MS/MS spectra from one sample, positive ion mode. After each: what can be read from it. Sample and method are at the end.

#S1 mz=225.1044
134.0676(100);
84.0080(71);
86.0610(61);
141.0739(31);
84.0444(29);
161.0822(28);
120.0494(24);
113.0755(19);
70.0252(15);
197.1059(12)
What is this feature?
Small ions: 84.0444 C4H6NO+. Formula: undetermined. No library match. Retention time: 1.1 min.

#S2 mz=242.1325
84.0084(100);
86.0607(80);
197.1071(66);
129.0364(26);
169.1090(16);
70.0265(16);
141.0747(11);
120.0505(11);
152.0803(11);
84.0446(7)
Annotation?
Small ions: 84.0446 C4H6NO+. Formula: undetermined. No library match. Retention time: 1.2 min.

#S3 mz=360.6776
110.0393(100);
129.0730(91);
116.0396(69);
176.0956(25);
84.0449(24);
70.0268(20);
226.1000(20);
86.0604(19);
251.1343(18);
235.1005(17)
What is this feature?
Small ions: 86.0604 C4H8NO+, 84.0449 C4H6NO+. Formula: undetermined. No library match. Retention time: 1.3 min.

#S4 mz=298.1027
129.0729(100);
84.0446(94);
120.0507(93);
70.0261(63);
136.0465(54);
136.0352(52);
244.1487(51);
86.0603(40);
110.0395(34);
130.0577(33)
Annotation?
Small ions: 86.0603 C4H8NO+, 84.0446 C4H6NO+. Formula: undetermined. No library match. Retention time: 1.4 min.

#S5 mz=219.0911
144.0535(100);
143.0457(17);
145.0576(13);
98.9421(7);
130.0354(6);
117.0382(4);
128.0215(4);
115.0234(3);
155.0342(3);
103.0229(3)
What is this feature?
Likely inorganic or metal-containing ion. A better scan would help confirm this. Retention time: 1.6 min.

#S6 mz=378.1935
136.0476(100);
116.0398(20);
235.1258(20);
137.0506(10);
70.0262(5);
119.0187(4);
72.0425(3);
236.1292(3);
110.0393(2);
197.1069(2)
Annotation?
Likely magnesium adduct ion: MgC11H31N4O7Na+. Retention time: 1.7 min.

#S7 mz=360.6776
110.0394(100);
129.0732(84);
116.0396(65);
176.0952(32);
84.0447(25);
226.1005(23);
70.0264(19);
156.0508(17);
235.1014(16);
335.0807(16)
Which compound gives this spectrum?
Small ions: 84.0447 C4H6NO+. Formula: undetermined. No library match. Retention time: 1.7 min.

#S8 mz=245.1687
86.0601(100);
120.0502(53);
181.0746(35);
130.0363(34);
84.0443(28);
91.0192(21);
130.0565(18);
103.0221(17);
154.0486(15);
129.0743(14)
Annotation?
Small ions: 86.0601 C4H8NO+, 84.0443 C4H6NO+. Formula: undetermined. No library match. Retention time: 1.7 min.

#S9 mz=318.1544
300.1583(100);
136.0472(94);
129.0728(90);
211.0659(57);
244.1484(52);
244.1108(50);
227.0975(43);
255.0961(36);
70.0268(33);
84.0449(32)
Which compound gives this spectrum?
Small ions: 84.0449 C4H6NO+. Formula: undetermined. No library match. Retention time: 1.8 min.

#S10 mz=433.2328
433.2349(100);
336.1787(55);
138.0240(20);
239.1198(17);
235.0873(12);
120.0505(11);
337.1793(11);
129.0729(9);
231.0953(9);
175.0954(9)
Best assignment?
Formula: undetermined. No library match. Retention time: 1.9 min.

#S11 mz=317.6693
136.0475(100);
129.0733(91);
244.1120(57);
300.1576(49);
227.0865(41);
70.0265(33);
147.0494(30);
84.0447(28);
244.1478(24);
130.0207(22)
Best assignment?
Small ions: 84.0447 C4H6NO+. Formula: undetermined. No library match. Retention time: 2.0 min.

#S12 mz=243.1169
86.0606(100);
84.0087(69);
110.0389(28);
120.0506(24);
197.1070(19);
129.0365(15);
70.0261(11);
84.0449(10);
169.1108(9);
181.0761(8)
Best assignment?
Small ions: 86.0606 C4H8NO+, 84.0449 C4H6NO+. Formula: undetermined. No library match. Retention time: 2.2 min.

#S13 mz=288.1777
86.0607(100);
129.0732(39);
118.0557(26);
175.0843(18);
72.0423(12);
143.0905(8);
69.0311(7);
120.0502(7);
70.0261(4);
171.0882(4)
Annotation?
Likely magnesium adduct ion: MgC11H26N3O4+. Retention time: 2.3 min.

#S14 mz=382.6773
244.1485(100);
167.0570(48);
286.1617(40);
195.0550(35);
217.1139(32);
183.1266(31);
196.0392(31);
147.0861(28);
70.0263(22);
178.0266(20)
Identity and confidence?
Formula: undetermined. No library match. Retention time: 2.3 min.

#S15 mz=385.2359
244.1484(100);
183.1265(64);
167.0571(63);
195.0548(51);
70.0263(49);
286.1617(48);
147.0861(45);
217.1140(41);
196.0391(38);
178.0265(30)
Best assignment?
Formula: undetermined. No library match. Retention time: 2.3 min.

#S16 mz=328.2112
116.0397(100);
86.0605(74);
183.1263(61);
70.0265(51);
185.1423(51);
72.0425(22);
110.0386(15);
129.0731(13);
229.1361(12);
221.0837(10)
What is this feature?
Small ions: 86.0605 C4H8NO+. Formula: undetermined. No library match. Retention time: 2.3 min.

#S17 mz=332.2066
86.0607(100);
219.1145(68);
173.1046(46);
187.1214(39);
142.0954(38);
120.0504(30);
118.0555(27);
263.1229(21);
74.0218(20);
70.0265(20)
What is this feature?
Formula: undetermined. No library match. Retention time: 2.4 min.

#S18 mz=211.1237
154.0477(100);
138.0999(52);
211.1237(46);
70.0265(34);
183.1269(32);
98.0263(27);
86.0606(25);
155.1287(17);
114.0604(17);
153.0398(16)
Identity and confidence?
Formula: undetermined. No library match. Retention time: 2.7 min.

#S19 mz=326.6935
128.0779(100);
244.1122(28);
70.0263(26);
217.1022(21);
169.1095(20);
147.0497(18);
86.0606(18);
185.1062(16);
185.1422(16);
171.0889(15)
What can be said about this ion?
Small ions: 86.0606 C4H8NO+. Formula: undetermined. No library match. Retention time: 2.8 min.

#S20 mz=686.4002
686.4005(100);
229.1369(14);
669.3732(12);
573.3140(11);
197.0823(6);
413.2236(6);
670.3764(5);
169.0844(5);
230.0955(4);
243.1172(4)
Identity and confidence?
Neutral losses: NH3 to 669.3732. Formula: undetermined. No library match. Retention time: 2.9 min.

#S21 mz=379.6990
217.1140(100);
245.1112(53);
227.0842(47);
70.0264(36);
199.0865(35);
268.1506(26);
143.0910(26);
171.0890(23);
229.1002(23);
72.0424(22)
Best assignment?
Formula: undetermined. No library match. Retention time: 3.1 min.

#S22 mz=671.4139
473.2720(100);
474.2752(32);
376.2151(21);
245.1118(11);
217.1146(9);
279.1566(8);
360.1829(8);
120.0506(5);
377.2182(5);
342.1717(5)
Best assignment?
Tentative composition C35H55N6O7+. This spectrum alone may not be enough to confirm it. Retention time: 3.4 min.
Peak assignments: 473.2720: C20H37N6O7+; 376.2151: C24H28N2O2+•; 360.1829: C21H22N5O+; 342.1717: C21H20N5+; 279.1566: C12H19N6O2+; 245.1118: C8H15N5O4+•

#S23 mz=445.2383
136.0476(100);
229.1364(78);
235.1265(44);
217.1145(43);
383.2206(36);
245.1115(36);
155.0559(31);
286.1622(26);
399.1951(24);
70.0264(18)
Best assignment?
Likely magnesium adduct ion: MgC17H38N2O8Na+. Retention time: 3.4 min.

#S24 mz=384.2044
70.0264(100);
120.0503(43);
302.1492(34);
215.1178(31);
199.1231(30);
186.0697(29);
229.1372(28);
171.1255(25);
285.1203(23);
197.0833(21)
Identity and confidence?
Formula: undetermined. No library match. Retention time: 3.5 min.

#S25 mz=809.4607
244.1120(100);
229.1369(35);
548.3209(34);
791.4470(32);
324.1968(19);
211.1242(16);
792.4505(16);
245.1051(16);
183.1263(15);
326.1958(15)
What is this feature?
Neutral losses: H2O to 791.4470. Formula: undetermined. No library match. Retention time: 3.9 min.

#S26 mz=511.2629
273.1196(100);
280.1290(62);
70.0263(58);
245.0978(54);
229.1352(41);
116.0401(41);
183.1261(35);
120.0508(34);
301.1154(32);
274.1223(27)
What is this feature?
Formula: undetermined. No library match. Retention time: 4.0 min.

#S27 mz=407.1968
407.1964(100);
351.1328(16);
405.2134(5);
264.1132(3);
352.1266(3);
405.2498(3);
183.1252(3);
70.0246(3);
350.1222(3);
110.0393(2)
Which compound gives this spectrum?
Neutral losses: C4H8 to 351.1328. Formula: undetermined. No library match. Retention time: 4.1 min.

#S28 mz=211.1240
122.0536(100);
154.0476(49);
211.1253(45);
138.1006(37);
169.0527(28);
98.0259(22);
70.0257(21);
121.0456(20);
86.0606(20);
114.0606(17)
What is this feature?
Formula: undetermined. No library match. Retention time: 4.3 min.

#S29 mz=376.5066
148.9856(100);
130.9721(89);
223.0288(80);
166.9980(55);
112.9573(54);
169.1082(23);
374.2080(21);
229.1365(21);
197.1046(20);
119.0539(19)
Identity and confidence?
Likely inorganic or metal-containing ion. A better scan would help confirm this. Retention time: 4.4 min.

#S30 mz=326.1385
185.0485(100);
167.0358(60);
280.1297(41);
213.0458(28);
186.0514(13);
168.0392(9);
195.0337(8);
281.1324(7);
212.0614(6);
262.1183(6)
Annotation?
Likely formula C19H19NO4 ([M+H]+, ion C19H20NO4+). Retention time: 4.6 min.

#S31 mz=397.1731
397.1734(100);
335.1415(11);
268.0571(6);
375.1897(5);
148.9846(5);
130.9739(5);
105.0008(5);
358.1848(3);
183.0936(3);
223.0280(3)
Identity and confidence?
Tentative composition C20H26N2NaO5+. A better scan would help confirm this. Retention time: 4.6 min.

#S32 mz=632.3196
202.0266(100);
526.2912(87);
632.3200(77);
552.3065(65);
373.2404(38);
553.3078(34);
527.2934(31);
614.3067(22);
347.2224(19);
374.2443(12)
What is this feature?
Neutral losses: H2O to 614.3067. Formula: undetermined. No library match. Retention time: 4.6 min.

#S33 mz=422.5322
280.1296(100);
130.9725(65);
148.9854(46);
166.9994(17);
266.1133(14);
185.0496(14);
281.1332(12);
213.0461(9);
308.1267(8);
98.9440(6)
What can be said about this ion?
Likely inorganic or metal-containing ion. A better scan would help confirm this. Retention time: 4.7 min.

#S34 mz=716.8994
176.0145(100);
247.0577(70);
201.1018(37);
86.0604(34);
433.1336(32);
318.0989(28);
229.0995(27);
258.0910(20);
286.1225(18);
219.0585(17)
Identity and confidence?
Small ions: 86.0604 C4H8NO+. Formula: undetermined. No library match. Retention time: 4.8 min.

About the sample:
Species named by the depositors: Skin microbe isolates
Instrument: impact HD
Study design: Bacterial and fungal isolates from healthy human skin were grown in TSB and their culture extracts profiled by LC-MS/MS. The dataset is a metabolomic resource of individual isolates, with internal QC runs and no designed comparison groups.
Sample: extract: SPE HLB, 100% MeOH elution; medium: TSB; setting: human skin isolate; material: culture extract of skin isolate
Study: Human Skin Microbiome Isolates
